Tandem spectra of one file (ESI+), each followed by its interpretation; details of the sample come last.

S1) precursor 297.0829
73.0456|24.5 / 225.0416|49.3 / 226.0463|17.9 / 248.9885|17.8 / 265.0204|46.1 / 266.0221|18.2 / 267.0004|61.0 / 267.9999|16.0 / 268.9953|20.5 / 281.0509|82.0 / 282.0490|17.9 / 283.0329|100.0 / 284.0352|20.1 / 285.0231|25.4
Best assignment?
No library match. No confident formula. Elutes at 6.7 min.

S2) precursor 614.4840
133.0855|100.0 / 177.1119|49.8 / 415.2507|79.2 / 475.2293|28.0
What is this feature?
[M+NH4]+ of C31H64O10; a weak lead is CCCCCCCCCCCCCOCCOCCOCCOCCOCCOCCOCCOCCOCCO or something close to it. Confidence 0.51. Elutes at 8.1 min.
Structure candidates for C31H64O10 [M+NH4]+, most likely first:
0.23 CCCCCCCCCCCCCOCCOCCOCCOCCOCCOCCOCCOCCOCCO
0.77 something else

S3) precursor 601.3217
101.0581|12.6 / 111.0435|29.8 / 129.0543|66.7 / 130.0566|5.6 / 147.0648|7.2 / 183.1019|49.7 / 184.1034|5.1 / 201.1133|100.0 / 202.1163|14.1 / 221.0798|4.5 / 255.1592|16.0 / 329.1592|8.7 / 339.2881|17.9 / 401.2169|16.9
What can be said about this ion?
The ion is C30H49O12+. Confidence 1.00. Elutes at 7.1 min.

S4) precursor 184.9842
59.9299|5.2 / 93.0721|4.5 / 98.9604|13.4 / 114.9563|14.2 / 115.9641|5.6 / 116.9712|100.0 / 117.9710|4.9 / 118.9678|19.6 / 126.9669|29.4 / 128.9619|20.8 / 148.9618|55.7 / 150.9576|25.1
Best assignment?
Likely inorganic or metal-containing ion. Confidence 0.80. Elutes at 11.9 min.

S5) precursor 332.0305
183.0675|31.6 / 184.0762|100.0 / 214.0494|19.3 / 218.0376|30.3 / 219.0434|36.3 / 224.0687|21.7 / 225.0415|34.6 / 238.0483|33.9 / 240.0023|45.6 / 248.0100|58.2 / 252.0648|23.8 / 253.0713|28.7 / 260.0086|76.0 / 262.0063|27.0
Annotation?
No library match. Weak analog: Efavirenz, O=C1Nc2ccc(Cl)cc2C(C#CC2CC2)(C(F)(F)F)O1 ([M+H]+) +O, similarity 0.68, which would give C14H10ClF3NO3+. No confident formula. Elutes at 5.2 min.

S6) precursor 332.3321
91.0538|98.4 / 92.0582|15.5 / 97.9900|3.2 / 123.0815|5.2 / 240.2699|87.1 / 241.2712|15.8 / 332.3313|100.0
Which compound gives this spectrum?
The ion is C23H42N+. A better scan would help confirm this. Elutes at 7.5 min.

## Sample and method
Species: Homo sapiens
Acquired on: maXis
Run details: clinical group: HIV+, Lifetime MDD; mdd onset: Before HIV; material: blood plasma
Title: HNRC Plasma Samples - HIV+ and Control Patients - U19
